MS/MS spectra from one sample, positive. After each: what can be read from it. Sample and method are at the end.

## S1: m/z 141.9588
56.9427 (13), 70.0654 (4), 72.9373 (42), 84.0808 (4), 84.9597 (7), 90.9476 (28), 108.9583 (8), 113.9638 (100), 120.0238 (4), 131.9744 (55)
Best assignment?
Likely inorganic or metal-containing ion. Confidence 0.80. Retention 0.3 min.

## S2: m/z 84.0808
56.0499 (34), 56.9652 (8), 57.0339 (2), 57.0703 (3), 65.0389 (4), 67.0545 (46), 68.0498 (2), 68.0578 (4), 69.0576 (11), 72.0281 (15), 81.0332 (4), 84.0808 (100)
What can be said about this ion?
Ion C5H10N+, likely [M+H]+ of C5H9N; structure open. Confidence 0.83. Retention 0.3 min.
Fragment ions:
- m/z 56.0499 C3H6N+ (C2H4 lost)
- m/z 57.0703 C4H9+ (HCN lost)
- m/z 67.0545 C5H7+ (NH3 lost)
- m/z 68.0498 C4H6N+ (CH4 lost)
- m/z 84.0808 C5H10N+ precursor

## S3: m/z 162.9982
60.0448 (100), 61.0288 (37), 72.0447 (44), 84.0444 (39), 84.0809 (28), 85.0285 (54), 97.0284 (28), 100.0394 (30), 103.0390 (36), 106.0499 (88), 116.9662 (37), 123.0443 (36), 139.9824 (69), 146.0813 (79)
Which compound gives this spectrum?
Likely inorganic or metal-containing ion. This scan alone may not settle the call. Confidence 0.73. Retention 0.3 min.

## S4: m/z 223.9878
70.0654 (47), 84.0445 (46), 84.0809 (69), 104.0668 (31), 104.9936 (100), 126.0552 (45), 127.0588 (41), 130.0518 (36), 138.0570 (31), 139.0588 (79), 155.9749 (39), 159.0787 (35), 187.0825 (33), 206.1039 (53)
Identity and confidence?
Likely inorganic or metal-containing ion. This scan alone may not settle the call. Confidence 0.76. Retention 0.3 min.

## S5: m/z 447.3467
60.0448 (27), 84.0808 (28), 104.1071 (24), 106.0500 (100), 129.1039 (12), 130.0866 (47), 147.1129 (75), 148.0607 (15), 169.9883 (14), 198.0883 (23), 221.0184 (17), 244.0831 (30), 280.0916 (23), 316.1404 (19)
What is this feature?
Low-mass fragments fit 106.0500 C3H8NO3+, 104.1071 C5H14NO+, 84.0808 C5H10N+, 60.0448 C2H6NO+. No confident formula. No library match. Retention 0.3 min.

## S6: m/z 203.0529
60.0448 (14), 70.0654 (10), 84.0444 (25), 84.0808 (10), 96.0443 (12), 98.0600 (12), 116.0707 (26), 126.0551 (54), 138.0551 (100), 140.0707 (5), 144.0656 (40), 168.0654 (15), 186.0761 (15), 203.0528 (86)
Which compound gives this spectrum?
Low-mass fragments fit 84.0444 C4H6NO+, 60.0448 C2H6NO+. No confident formula. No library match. Retention 0.3 min.

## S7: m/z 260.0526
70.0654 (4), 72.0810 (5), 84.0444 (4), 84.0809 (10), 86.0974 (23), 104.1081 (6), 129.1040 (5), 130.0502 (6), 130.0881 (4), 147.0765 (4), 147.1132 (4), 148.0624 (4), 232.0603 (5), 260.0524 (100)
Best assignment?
Low-mass fragments fit 130.0502 C5H8NO3+, 104.1081 C5H14NO+, 84.0444 C4H6NO+, 72.0810 C4H10N+, 70.0654 C4H8N+. Formula candidates: C6H15NO8P+ (48% of fragment height). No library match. Retention 0.3 min.

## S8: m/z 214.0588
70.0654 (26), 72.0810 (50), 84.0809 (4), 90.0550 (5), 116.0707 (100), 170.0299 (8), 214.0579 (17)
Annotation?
[M+K]+ of C6H13N3O3, probably Citrulline, NC(=O)NCCCC(N)C(=O)O. Confidence 0.85. Retention 0.3 min.
Candidates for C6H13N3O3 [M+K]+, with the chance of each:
- Citrulline, NC(=O)NCCCC(N)C(=O)O 85%
- something else 15%
Fragment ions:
- m/z 70.0654 C4H8N+
- m/z 72.0810 C4H10N+
- m/z 84.0809 C5H10N+
- m/z 90.0550 C3H8NO2+
- m/z 116.0707 C5H10NO2+ from *CCCC(N)C(=O)O
- m/z 214.0579 C6H13KN3O3+ precursor

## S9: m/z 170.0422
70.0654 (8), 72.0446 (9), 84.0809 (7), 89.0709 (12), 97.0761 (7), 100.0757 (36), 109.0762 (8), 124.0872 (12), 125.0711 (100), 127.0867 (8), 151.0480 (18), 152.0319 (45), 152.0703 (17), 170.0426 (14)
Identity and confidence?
The ion is C5H9NNaO4+. Much of the strong signal is not assigned to this ion. Retention 0.3 min.

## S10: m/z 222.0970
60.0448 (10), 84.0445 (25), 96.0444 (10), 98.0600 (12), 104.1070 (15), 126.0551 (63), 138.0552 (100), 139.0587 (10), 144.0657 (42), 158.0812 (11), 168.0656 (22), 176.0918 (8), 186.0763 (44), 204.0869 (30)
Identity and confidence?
[M+H]+ of C8H15NO6; probably N-acetylglucosamine, CC(=O)NC1C(O)OC(CO)C(O)C1O or a near isomer. Confidence 0.74. Retention 0.3 min.
Fragment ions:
- m/z 60.0448 C2H6NO+
- m/z 84.0445 C4H6NO+
- m/z 96.0444 C5H6NO+
- m/z 98.0600 C5H8NO+
- m/z 104.1070 C5H14NO+
- m/z 126.0551 C6H8NO2+ (C2H8O4 lost)
- m/z 138.0552 C7H8NO2+ (CH8O4 lost)
- m/z 144.0657 C6H10NO3+ (C2H6O3 lost)
- m/z 158.0812 C7H12NO3+ (CH2O2 + H2O lost)
- m/z 168.0656 C8H10NO3+ (3 H2O lost)
- m/z 176.0918 C7H14NO4+ (CH2O2 lost)
- m/z 186.0763 C8H12NO4+ (2 H2O lost)
- m/z 204.0869 C8H14NO5+ (H2O lost)

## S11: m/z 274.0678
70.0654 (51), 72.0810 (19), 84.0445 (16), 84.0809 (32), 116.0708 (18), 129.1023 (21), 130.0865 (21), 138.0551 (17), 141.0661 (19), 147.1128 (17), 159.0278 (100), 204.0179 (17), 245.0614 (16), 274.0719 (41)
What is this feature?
Low-mass fragments fit 116.0708 C5H10NO2+, 84.0809 C5H10N+, 84.0445 C4H6NO+, 72.0810 C4H10N+, 70.0654 C4H8N+. Formula candidates: C9H12N3O7+ (82% of fragment height). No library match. Retention 0.3 min.

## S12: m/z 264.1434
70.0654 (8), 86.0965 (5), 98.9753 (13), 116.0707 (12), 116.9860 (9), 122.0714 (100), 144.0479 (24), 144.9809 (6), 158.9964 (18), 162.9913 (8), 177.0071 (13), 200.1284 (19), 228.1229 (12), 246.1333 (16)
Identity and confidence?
Tentative composition C11H22NO6+. Confidence 0.89. Retention 0.3 min.
Fragment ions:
- m/z 70.0654 C4H8N+
- m/z 86.0965 C5H12N+
- m/z 116.0707 C5H10NO2+
- m/z 200.1284 C10H18NO3+ (CH2O2 + H2O lost)
- m/z 228.1229 C11H18NO4+ (2 H2O lost)
- m/z 246.1333 C11H20NO5+ (H2O lost)

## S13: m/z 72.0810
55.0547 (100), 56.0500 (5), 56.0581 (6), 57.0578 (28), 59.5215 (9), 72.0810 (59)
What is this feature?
The ion is C4H10N+. Possibly formed in the source. Confidence 1.00. Retention 0.3 min.
Fragment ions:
- m/z 55.0547 C4H7+ (NH3 lost)
- m/z 56.0500 C3H6N+ (CH4 lost)
- m/z 72.0810 C4H10N+ precursor

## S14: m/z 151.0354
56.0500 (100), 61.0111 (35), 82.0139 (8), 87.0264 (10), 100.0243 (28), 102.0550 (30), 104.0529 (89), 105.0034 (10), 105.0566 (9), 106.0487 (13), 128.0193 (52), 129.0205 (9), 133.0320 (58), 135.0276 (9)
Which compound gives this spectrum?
No confident formula. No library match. Retention 0.3 min.

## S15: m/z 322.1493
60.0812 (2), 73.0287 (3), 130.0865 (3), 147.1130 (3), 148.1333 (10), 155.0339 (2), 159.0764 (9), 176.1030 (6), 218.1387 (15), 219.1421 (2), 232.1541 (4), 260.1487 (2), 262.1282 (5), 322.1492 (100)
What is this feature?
Tentative composition C13H24NO8+. Confidence 0.75. Retention 0.4 min.
Fragment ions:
- m/z 60.0812 C3H10N+
- m/z 73.0287 C3H5O2+
- m/z 130.0865 C6H12NO2+
- m/z 148.1333 C7H18NO2+
- m/z 155.0339 C7H7O4+
- m/z 218.1387 C10H20NO4+
- m/z 232.1541 C11H22NO4+ (C2H2O4 lost)
- m/z 260.1487 C12H22NO5+ (CH2O3 lost)
- m/z 262.1282 C11H20NO6+ (C2H4O2 lost)
- m/z 322.1492 C13H24NO8+ precursor

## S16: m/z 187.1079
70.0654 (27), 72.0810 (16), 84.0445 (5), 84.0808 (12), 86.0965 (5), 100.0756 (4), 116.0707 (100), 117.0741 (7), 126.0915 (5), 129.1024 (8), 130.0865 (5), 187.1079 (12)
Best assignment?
[M+H]+ of C8H14N2O3; probably Alanyl-proline, CC(N)C(=O)N1CCCC1C(=O)O or a near isomer. Likely class: Carboxylic acids and derivatives. Confidence 0.73. Retention 0.4 min.
Candidates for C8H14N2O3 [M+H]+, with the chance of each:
- Alanyl-proline, CC(N)C(=O)N1CCCC1C(=O)O 73%
- something else 27%
Fragment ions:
- m/z 70.0654 C4H8N+
- m/z 72.0810 C4H10N+
- m/z 84.0445 C4H6NO+
- m/z 84.0808 C5H10N+
- m/z 86.0965 C5H12N+
- m/z 100.0756 C5H10NO+ (C3H5NO2 lost)
- m/z 116.0707 C5H10NO2+ (C3H5NO lost)
- m/z 126.0915 C7H12NO+ (CH3NO2 lost)
- m/z 129.1024 C6H13N2O+ (C2H2O2 lost)
- m/z 130.0865 C6H12NO2+ (C2H3NO lost)
- m/z 187.1079 C8H15N2O3+ precursor

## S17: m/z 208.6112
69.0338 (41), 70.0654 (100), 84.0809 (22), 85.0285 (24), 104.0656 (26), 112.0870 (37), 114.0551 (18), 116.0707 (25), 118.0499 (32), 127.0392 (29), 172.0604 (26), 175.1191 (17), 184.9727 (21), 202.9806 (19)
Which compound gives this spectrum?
No confident formula. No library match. Retention 0.4 min.

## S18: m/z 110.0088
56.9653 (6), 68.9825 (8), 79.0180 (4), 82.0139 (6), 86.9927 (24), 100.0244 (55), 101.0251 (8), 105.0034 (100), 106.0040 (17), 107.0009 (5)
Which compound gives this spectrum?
Reads as magnesium adduct ion (MgC3H4NO2+). Confidence 0.96. Retention 0.4 min.

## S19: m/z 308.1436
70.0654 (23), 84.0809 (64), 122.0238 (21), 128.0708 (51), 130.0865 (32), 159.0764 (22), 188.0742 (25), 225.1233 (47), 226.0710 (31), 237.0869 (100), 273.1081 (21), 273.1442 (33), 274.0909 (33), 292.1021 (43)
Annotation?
Losses from the precursor: H2O + NH3 to 273.1081. Low-mass fragments fit 84.0809 C5H10N+, 70.0654 C4H8N+. No confident formula. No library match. Retention 0.4 min.

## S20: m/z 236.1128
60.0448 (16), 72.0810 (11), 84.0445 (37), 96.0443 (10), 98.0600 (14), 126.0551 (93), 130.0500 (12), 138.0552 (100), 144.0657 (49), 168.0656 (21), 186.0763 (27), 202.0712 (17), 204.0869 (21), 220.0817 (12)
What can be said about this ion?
[M+H]+ of C9H17NO6; probably Methyl 2-acetamido-2-deoxy-glucopyranoside, COC1OC(CO)C(O)C(O)C1NC(C)=O or a near isomer. Confidence 0.81. Retention 0.4 min.
Candidates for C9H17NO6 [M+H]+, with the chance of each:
- Methyl 2-acetamido-2-deoxy-glucopyranoside, COC1OC(CO)C(O)C(O)C1NC(C)=O 29%
- COC1OC(CO)C(O)C(NC(C)=O)C1O 4%
- COC1OC(C(O)CO)C(O)C1NC(C)=O 3%
- something else 64%
Fragment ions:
- m/z 60.0448 C2H6NO+
- m/z 72.0810 C4H10N+
- m/z 84.0445 C4H6NO+
- m/z 96.0443 C5H6NO+
- m/z 98.0600 C5H8NO+
- m/z 126.0551 C6H8NO2+
- m/z 130.0500 C5H8NO3+
- m/z 138.0552 C7H8NO2+ (C2H10O4 lost)
- m/z 144.0657 C6H10NO3+ (C3H8O3 lost)
- m/z 168.0656 C8H10NO3+ (CH8O3 lost)
- m/z 186.0763 C8H12NO4+ (CH6O2 lost)
- m/z 202.0712 C8H12NO5+ (CH6O lost)
- m/z 204.0869 C8H14NO5+ (CH4O lost)
- m/z 220.0817 C8H14NO6+ (CH4 lost)

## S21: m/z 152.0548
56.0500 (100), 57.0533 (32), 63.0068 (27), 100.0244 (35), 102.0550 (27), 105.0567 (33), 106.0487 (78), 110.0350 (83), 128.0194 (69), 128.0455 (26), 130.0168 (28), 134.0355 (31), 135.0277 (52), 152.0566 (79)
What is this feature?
Losses from the precursor: NH3 to 135.0277, CH2O2 to 106.0487. Low-mass fragments fit 106.0487 C3H8NO3+, 102.0550 C4H8NO2+. No confident formula. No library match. Retention 0.4 min.

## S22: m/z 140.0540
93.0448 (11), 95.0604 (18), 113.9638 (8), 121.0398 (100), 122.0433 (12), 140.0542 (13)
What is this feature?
Tentatively Urocanic acid, O=C(O)C=Cc1cnc[nH]1 (C6H6N2O2, [M+H]+). What was isolated is the M+1 isotope of that ion. Confidence 0.67. Retention 0.4 min.

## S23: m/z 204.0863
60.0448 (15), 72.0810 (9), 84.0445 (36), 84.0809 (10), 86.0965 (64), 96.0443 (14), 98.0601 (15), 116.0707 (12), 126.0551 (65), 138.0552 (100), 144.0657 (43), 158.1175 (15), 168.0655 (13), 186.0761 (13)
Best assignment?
Tentatively N-acetylglucosamine, CC(=O)NC1C(O)OC(CO)C(O)C1O or a related isomer (C8H15NO6, [M+H-H2O]+). Confidence 0.59. Retention 0.5 min.
Candidates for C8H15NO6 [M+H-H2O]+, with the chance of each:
- N-acetylglucosamine, CC(=O)NC1C(O)OC(CO)C(O)C1O 17%
- N-Acetyl-D-Mannosamine, CC(=O)NC(C=O)C(O)C(O)C(O)CO 5%
- CC(=O)NC1C(O)C(O)OC(CO)C1O 4%
- something else 74%
Fragment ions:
- m/z 60.0448 C2H6NO+
- m/z 72.0810 C4H10N+
- m/z 84.0445 C4H6NO+
- m/z 84.0809 C5H10N+
- m/z 86.0965 C5H12N+
- m/z 96.0443 C5H6NO+
- m/z 98.0601 C5H8NO+
- m/z 116.0707 C5H10NO2+ (C3H4O3 lost)
- m/z 126.0551 C6H8NO2+ (C2H6O3 lost)
- m/z 138.0552 C7H8NO2+ (CH6O3 lost)
- m/z 144.0657 C6H10NO3+ (C2H4O2 lost)
- m/z 168.0655 C8H10NO3+ (2 H2O lost)
- m/z 186.0761 C8H12NO4+ (H2O lost)

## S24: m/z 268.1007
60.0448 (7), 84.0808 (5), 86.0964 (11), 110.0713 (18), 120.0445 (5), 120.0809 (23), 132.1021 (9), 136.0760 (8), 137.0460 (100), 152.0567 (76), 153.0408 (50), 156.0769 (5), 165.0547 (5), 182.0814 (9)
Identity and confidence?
Low-mass fragments fit 120.0809 C8H10N+, 86.0964 C5H12N+, 60.0448 C2H6NO+. No confident formula. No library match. Retention 0.5 min.

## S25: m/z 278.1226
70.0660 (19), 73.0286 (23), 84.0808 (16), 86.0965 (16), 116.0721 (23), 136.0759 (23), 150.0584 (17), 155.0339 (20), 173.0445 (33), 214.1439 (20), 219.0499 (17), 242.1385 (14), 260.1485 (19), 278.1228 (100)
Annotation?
Tentative composition C11H20NO7+. Confidence 0.86. Retention 0.5 min.
Fragment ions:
- m/z 70.0660 C4H8N+
- m/z 73.0286 C3H5O2+
- m/z 84.0808 C5H10N+
- m/z 86.0965 C5H12N+
- m/z 136.0759 C8H10NO+
- m/z 173.0445 C7H9O5+
- m/z 219.0499 C8H11O7+ (C3H9N lost)
- m/z 278.1228 C11H20NO7+ precursor

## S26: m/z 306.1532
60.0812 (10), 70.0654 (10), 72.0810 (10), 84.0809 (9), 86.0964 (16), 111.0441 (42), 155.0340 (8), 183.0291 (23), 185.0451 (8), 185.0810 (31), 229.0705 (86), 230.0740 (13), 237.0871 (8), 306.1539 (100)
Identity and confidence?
Tentative composition C13H24NO7+. This scan alone may not settle the call. Confidence 0.78. Retention 0.6 min.
Fragment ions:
- m/z 60.0812 C3H10N+
- m/z 70.0654 C4H8N+
- m/z 72.0810 C4H10N+
- m/z 84.0809 C5H10N+
- m/z 86.0964 C5H12N+
- m/z 111.0441 C6H7O2+
- m/z 155.0340 C7H7O4+
- m/z 185.0810 C9H13O4+
- m/z 229.0705 C10H13O6+ (C3H11NO lost)
- m/z 306.1539 C13H24NO7+ precursor

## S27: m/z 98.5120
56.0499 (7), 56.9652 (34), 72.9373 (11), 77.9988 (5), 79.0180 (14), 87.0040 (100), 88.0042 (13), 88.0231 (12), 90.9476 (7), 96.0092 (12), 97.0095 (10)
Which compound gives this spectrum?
No confident formula. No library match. Retention 0.6 min.

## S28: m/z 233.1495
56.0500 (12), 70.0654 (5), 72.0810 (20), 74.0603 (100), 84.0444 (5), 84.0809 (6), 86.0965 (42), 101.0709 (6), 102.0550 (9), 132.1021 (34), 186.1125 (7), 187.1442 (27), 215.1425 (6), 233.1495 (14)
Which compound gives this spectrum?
Ion C10H21N2O4+, likely [M+H]+ of C10H20N2O4; structure open. Likely class: Carboxylic acids and derivatives. Confidence 0.95. Retention 0.6 min.
Candidates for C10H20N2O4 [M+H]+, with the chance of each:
- Threonylleucine, CC(C)CC(NC(=O)C(N)C(C)O)C(=O)O 30%
- Thr-Ile, CCC(C)C(NC(=O)C(N)C(C)O)C(=O)O 10%
- something else 60%
Fragment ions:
- m/z 56.0500 C3H6N+
- m/z 70.0654 C4H8N+
- m/z 72.0810 C4H10N+
- m/z 74.0603 C3H8NO+
- m/z 84.0444 C4H6NO+
- m/z 84.0809 C5H10N+
- m/z 86.0965 C5H12N+
- m/z 101.0709 C4H9N2O+
- m/z 102.0550 C4H8NO2+
- m/z 132.1021 C6H14NO2+
- m/z 186.1125 C9H16NO3+ (CH5NO lost)
- m/z 187.1442 C9H19N2O2+ (CH2O2 lost)
- m/z 233.1495 C10H21N2O4+ precursor

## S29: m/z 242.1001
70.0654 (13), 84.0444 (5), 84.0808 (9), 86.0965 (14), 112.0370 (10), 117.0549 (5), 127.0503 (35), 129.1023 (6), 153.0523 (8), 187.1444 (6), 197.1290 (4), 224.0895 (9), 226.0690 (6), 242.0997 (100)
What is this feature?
The ion is C9H17NNaO5+. Confidence 0.90. Retention 0.6 min.
Fragment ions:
- m/z 70.0654 C4H8N+
- m/z 84.0444 C4H6NO+
- m/z 84.0808 C5H10N+
- m/z 86.0965 C5H12N+
- m/z 112.0370 C3H7NNaO2+
- m/z 117.0549 C5H9O3+
- m/z 153.0523 C6H10NaO3+ (C3H7NO2 lost)
- m/z 224.0895 C9H15NNaO4+ (H2O lost)
- m/z 226.0690 C8H13NNaO5+ (CH4 lost)
- m/z 242.0997 C9H17NNaO5+ precursor

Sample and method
Species: Mus musculus
MS platform: Q-Exactive
Preparation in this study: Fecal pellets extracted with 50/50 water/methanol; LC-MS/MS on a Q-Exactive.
This injection: material: feces; genotype: LDLR knockout; cage: 12; latitude and longitude as deposited: 32.84 N, 117.26 W; time: collection 5; extract: 50/50 water/methanol; medium: high-fat diet; treatment: room air control; setting: On counter; dose: 4 weeks
Study: Mouse Fecal Metabolites
Tags: Mouse, Fecal, Feces
Repository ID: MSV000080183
